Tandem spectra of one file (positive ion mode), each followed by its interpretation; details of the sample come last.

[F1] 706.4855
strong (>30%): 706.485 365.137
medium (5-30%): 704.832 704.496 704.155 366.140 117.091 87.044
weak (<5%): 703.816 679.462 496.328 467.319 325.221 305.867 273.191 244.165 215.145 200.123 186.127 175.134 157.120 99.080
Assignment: Low-mass fragments fit 99.080 C6H11O+, 87.044 C4H7O2+. No formula scored well. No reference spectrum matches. Eluted at 10.6 min.

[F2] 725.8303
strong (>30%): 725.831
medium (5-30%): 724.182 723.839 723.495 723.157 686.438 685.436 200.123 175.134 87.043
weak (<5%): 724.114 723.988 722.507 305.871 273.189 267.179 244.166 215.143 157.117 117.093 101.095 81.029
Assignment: Low-mass fragments fit 101.095 C6H13O+, 87.043 C4H7O2+. No formula scored well. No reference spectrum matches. Eluted at 10.8 min.

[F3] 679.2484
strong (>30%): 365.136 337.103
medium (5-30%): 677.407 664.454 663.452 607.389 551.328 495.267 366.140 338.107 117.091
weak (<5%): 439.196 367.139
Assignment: Low-mass fragments fit 117.091 C6H13O2+. Formula candidates: C27H43N4O14S+ (70% of fragment height). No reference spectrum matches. Eluted at 10.4 min.

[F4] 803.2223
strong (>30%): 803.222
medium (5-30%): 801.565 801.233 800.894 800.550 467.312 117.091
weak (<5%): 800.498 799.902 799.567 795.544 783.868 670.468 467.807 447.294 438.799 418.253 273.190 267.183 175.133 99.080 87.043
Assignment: Low-mass fragments fit 117.091 C6H13O2+, 99.080 C6H11O+, 87.043 C4H7O2+. No formula scored well. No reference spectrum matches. Eluted at 10.3 min.

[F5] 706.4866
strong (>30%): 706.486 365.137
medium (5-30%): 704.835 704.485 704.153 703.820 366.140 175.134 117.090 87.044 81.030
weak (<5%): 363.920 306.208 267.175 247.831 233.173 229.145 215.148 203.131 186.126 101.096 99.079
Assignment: Low-mass fragments fit 117.090 C6H13O2+, 101.096 C6H13O+, 87.044 C4H7O2+. No formula scored well. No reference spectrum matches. Eluted at 10.5 min.

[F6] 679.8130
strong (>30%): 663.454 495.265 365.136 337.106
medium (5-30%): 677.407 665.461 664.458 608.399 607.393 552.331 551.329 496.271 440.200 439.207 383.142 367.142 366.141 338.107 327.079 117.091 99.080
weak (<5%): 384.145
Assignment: Low-mass fragments fit 117.091 C6H13O2+, 99.080 C6H11O+. No formula scored well. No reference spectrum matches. Eluted at 10.3 min.

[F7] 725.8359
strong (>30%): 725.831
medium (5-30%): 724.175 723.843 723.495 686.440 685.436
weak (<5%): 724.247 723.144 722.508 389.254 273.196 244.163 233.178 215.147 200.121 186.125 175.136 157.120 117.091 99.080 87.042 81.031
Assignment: Low-mass fragments fit 117.091 C6H13O2+, 99.080 C6H11O+. No formula scored well. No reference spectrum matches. Eluted at 10.8 min.

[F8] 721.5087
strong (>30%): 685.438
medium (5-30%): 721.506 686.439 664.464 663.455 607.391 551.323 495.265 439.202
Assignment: Tentative composition C44H70N2O4P+. Another ion of the same compound would help confirm this. Some main peaks are unassigned, so the spectrum may be mixed. Eluted at 10.3 min.

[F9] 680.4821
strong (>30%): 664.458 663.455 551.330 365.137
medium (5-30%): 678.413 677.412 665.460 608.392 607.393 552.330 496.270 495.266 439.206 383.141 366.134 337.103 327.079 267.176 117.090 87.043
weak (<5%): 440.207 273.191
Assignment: Tentative composition C42H67NO4P+. A better scan would help confirm this. Eluted at 10.3 min.

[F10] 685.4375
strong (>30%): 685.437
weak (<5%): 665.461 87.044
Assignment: Tentative composition C42H63NaO4P+. Another ion of the same compound would help confirm this. Eluted at 10.3 min.

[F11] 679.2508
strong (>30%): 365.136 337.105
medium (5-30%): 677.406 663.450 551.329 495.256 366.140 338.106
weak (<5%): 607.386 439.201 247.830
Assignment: Formula candidates: C36H43N2O7S2+ (54% of fragment height). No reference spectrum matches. Eluted at 10.4 min.

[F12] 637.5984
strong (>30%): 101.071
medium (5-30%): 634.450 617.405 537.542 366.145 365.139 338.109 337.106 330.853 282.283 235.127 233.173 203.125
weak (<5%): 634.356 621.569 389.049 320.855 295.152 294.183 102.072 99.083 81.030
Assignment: Reads as inorganic or metal-containing ion. A better scan would help confirm this. Estimated probability 0.67. Eluted at 10.5 min.

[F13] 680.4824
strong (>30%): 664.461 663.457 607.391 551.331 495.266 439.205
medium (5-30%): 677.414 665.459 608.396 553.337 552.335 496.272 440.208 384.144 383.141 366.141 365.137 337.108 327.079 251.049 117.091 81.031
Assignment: Tentative composition C42H67NO4P+. Eluted at 10.3 min.

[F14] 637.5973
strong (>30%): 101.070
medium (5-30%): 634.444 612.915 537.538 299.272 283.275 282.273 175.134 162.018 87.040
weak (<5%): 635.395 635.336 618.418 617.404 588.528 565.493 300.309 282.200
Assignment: Reads as inorganic or metal-containing ion. A better scan would help confirm this. Estimated probability 0.58. Eluted at 10.5 min.

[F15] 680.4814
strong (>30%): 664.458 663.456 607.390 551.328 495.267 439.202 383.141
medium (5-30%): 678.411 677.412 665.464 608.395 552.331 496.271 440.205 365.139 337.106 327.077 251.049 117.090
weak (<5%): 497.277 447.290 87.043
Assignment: Tentative composition C42H67NO4P+. Eluted at 10.3 min.

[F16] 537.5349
strong (>30%): 537.533 [C34H69N2O2+ (precursor)] 282.279 [C18H36NO+]
medium (5-30%): 300.309 299.305 [C18H39N2O+] 283.282 281.294 [C18H37N2+]
Assignment: Tentatively N-[2-(hexadecanoylamino)ethyl]hexadecanamide, CCCCCCCCCCCCCCCC(=O)NCCNC(=O)CCCCCCCCCCCCCCC or a related isomer (C34H68N2O2, [M+H]+). Likely class: Fatty Acyls. Estimated probability 0.68. Eluted at 10.5 min.
Structure candidates for C34H68N2O2 [M+H]+, most likely first: N-[2-(hexadecanoylamino)ethyl]hexadecanamide, CCCCCCCCCCCCCCCC(=O)NCCNC(=O)CCCCCCCCCCCCCCC 68%; none of these 32%

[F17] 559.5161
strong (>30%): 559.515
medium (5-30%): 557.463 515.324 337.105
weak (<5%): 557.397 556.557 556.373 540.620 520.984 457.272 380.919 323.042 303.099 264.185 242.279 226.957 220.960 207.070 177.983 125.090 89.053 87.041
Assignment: Tentative composition C34H68N2NaO2+. Another ion of the same compound would help confirm this. Eluted at 10.4 min.

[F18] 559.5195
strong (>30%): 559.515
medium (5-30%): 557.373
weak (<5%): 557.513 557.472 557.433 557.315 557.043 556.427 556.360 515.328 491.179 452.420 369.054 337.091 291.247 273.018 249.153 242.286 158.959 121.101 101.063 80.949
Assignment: Tentative composition C34H68N2NaO2+. Another ion of the same compound would help confirm this. Eluted at 10.4 min.

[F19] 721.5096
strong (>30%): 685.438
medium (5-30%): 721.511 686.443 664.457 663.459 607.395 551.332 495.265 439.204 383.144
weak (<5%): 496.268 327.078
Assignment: Tentative composition C44H70N2O4P+. Another ion of the same compound would help confirm this. Some main peaks are unassigned, so the spectrum may be mixed. Eluted at 10.3 min.

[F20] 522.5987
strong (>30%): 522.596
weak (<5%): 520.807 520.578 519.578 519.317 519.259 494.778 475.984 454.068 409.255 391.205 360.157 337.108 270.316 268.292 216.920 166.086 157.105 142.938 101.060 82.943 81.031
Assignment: Tentative composition C36H76N+. A better scan would help confirm this. Eluted at 10.4 min.

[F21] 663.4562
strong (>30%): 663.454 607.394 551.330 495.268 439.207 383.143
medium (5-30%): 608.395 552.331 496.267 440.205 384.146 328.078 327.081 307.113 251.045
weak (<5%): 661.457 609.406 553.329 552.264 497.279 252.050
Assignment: Tentative composition C42H64O4P+. A better scan would help confirm this. Eluted at 10.3 min.

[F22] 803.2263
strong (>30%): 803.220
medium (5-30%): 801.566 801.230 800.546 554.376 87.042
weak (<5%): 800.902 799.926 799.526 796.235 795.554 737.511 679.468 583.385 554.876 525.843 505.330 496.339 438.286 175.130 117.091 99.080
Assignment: Low-mass fragments fit 117.091 C6H13O2+, 99.080 C6H11O+. No formula scored well. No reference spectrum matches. Eluted at 10.4 min.

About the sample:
Sample origin: Homo sapiens
Instrument: maXis
Study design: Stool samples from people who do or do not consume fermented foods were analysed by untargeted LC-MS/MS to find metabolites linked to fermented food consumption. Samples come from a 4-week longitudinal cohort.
Material: feces
Study: Danone fermentation study
